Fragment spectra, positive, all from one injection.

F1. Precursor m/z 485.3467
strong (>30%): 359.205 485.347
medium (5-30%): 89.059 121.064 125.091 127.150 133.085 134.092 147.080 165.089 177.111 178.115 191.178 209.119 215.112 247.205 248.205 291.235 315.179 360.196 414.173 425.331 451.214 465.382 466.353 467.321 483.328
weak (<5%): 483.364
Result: Tentatively CCCCCCCCCc1ccc(OCCOCCOCCOCCOCCOCCO)cc1 or a related isomer (C27H48O7, [M+H]+). This scan alone may not settle the call. Elutes at 377 s.
Candidates for C27H48O7 [M+H]+, with the chance of each: CCCCCCCCCc1ccc(OCCOCCOCCOCCOCCOCCO)cc1, p=0.11 | CCCCCCC(C)(C)c1ccc(OCCOCCOCCOCCOCCOCCO)cc1, p=0.10 | not listed, p=0.79

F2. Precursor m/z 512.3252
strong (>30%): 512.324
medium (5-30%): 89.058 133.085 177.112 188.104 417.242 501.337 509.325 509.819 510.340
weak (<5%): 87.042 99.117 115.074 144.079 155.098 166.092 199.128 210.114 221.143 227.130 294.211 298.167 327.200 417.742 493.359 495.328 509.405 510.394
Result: Low-mass fragments fit 133.085 C6H13O3+, 99.117 C7H15+. Formula: undetermined. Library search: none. Elutes at 378 s.

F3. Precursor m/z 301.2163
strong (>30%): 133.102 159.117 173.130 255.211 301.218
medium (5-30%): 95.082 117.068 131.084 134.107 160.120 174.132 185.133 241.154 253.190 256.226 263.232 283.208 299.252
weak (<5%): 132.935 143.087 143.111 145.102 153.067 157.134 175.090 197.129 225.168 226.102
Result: Mass differences fit CH2O2 to 255.211. Low-mass fragments fit 159.117 C12H15+. Formula: undetermined. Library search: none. Elutes at 378 s.

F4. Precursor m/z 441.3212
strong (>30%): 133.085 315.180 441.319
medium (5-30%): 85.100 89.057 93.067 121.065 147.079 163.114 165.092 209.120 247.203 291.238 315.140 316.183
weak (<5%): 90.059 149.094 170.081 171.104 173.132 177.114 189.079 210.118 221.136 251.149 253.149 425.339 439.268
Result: Ion formula probably C25H45O6+. This scan alone may not settle the call. Elutes at 376 s.
Candidates for C25H44O6 [M+H]+, with the chance of each: CCCCCCCCCc1ccc(OCCOCCOCCOCCOCCO)cc1, p=0.25 | CCCCCCCCCOCCOCCOCCOCCOCCOc1ccccc1, p=0.05 | CCCCCCCCCc1ccccc1OCCOCCOCCOCCOCCO, p=0.04 | not listed, p=0.66

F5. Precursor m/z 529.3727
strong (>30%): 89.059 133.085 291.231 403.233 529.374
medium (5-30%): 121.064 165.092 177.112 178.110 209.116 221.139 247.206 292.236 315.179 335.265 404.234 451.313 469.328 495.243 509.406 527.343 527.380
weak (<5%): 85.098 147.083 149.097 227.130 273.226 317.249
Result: Fragment formulas: 403.233 C20H35O8+, 315.179 C16H27O6+, 291.231 C19H31O2+, 209.116 C12H17O3+, 121.064 C8H9O+. C29H53O8+; most likely C29H52O8 as [M+H]+. No structure assigned. Elutes at 376 s.
Candidates for C29H52O8 [M+H]+, with the chance of each: CCCCCCC(C)(C)c1ccc(OCCOCCOCCOCCOCCOCCOCCO)cc1, p=0.09 | CCCCCCCCCc1ccc(OCCOCCOCCOCCOCCOCCOCCO)cc1, p=0.08 | not listed, p=0.83

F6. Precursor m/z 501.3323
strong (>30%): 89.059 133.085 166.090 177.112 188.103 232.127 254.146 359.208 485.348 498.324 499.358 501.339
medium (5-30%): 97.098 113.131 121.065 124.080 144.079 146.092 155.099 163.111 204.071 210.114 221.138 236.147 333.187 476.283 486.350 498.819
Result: Low-mass fragments fit 121.065 C8H9O+, 113.131 C8H17+, 89.059 C4H9O2+. Formula: undetermined. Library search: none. Elutes at 378 s.

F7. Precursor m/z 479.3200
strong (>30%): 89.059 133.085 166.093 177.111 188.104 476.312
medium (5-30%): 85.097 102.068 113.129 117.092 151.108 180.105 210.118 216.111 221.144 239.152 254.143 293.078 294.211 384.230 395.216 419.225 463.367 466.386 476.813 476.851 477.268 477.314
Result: Low-mass fragments fit 89.059 C4H9O2+. Formula: undetermined. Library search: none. Elutes at 379 s.

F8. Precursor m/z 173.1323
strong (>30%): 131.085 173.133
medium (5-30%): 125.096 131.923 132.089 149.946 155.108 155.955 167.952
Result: Mass differences fit C3H6 to 131.085. Ion formula probably C13H17+. Elutes at 378 s.
